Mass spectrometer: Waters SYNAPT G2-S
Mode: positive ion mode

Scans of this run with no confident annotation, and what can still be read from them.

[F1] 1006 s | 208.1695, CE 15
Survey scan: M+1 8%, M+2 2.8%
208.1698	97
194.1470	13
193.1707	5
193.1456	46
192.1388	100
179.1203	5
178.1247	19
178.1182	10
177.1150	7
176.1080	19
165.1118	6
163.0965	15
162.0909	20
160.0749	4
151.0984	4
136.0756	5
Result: Formula candidates: C13H22NO+, score 0.31.

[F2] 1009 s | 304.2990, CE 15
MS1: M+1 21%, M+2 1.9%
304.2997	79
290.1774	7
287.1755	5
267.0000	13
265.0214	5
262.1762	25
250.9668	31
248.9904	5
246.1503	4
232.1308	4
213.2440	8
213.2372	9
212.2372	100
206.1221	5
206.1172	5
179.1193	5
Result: [M]+ of C21H38N; a weak lead is Benzododecinium, CCCCCCCCCCCC[N+](C)(C)Cc1ccccc1 or something close to it. Likely class: Benzene and substituted derivatives.
Ranked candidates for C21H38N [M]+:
  0.56 Benzododecinium, CCCCCCCCCCCC[N+](C)(C)Cc1ccccc1
  0.44 other
Fragment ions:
  212.2372 C14H30N+ (C7H8 lost)
  304.2997 C21H38N+ precursor

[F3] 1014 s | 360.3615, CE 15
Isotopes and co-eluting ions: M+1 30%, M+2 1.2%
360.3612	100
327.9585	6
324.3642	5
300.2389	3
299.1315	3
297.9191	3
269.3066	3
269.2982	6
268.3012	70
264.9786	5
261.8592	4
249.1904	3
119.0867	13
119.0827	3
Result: Ion formula C25H46N+; adduct and structure open.

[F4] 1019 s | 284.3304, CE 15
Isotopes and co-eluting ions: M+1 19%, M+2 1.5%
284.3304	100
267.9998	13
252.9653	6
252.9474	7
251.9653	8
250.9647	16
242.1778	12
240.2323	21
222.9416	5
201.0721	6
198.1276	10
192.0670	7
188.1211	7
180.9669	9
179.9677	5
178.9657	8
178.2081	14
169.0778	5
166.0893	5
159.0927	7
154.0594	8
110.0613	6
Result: Ion formula probably C19H42N+.

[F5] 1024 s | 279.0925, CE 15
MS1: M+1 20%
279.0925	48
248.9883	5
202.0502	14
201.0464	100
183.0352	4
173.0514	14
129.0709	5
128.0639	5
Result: Ion C18H16OP+, likely [M+H]+ of C18H15OP; structure open. Likely class: Benzene and substituted derivatives. A better scan would help confirm this.
Ranked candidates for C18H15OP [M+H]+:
  0.10 Triphenylphosphine oxide, O=P(c1ccccc1)(c1ccccc1)c1ccccc1
  0.90 other
Fragment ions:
  201.0464 C12H10OP+ (C6H6 lost)
  279.0925 C18H16OP+ precursor

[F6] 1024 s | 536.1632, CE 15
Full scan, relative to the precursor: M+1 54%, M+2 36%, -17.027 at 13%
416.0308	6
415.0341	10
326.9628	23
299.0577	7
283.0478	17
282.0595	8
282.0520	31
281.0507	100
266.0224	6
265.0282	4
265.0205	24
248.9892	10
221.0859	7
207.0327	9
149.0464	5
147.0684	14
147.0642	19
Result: Reads as siloxane background ion.

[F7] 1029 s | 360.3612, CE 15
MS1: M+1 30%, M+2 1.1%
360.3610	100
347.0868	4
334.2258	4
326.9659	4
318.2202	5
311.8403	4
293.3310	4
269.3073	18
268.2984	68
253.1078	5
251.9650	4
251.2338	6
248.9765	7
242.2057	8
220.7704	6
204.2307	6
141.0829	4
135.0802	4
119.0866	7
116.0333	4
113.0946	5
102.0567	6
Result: Ion formula probably C25H46N+.

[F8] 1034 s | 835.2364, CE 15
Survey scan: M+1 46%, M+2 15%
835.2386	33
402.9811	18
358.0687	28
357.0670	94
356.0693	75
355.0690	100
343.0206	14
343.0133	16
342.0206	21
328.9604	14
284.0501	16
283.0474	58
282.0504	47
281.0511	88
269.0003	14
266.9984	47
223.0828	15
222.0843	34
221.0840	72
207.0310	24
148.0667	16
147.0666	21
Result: Small ions: 147.0666 C7H7N4+.

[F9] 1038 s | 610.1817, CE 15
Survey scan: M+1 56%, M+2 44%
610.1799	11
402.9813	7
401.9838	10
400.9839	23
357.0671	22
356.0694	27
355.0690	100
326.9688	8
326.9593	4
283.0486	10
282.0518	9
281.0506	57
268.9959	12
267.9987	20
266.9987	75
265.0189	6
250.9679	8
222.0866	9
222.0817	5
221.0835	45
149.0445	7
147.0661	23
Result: Small ions: 149.0445 C5H9O5+, 147.0661 C7H7N4+.

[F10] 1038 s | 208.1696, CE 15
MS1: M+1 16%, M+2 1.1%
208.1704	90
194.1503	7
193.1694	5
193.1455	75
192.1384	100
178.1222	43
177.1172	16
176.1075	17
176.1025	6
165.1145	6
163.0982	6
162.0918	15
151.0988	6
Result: Ion formula probably C13H22NO+.
Ranked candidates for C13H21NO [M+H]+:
  0.13 CC(C)(C)c1ccc(O)c(C(C)(C)C)n1 (in silico)
  0.87 other
Fragment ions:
  178.1222 C11H16NO+ (C2H6 lost)
  192.1384 C12H18NO+ (CH4 lost)
  193.1455 C12H19NO+•
  208.1704 C13H22NO+ precursor

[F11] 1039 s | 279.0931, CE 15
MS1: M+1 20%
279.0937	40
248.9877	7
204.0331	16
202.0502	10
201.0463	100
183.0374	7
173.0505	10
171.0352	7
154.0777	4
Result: Tentatively Triphenylphosphine oxide, O=P(c1ccccc1)(c1ccccc1)c1ccccc1 (C18H15OP, [M+H]+). Likely class: Benzene and substituted derivatives. A better scan would help confirm this.
Ranked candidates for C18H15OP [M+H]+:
  0.54 Triphenylphosphine oxide, O=P(c1ccccc1)(c1ccccc1)c1ccccc1
  0.46 other
Fragment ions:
  201.0463 C12H10OP+ (C6H6 lost)
  279.0937 C18H16OP+ precursor

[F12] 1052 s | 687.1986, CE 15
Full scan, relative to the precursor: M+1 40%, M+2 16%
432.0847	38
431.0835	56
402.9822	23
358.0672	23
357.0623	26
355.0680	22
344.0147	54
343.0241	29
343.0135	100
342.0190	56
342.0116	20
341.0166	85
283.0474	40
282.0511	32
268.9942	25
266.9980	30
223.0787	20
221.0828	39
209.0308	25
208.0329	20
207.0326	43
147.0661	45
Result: Small ions: 147.0661 C7H7N4+.

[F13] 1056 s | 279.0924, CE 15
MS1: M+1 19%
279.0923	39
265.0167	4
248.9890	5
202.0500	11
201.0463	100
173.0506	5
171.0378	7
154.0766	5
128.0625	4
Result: Tentatively Triphenylphosphine oxide, O=P(c1ccccc1)(c1ccccc1)c1ccccc1 (C18H15OP, [M+H]+). Likely class: Benzene and substituted derivatives. A better scan would help confirm this.
Ranked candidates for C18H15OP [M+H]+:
  0.54 Triphenylphosphine oxide, O=P(c1ccccc1)(c1ccccc1)c1ccccc1
  0.46 other
Fragment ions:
  201.0463 C12H10OP+ (C6H6 lost)
  279.0923 C18H16OP+ precursor

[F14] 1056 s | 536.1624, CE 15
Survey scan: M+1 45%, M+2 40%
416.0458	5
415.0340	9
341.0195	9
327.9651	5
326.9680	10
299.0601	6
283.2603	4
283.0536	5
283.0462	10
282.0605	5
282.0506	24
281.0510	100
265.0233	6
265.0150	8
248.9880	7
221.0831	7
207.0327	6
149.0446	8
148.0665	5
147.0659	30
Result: Reads as siloxane background ion.

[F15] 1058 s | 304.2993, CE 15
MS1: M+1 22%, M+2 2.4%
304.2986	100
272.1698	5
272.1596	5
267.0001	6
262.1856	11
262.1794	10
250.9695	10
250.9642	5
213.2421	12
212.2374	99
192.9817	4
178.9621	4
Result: [M]+ of C21H38N; a weak lead is Benzododecinium, CCCCCCCCCCCC[N+](C)(C)Cc1ccccc1 or something close to it. Likely class: Benzene and substituted derivatives.
Ranked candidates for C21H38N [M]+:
  0.56 Benzododecinium, CCCCCCCCCCCC[N+](C)(C)Cc1ccccc1
  0.44 other
Fragment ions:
  212.2374 C14H30N+ (C7H8 lost)
  304.2986 C21H38N+ precursor
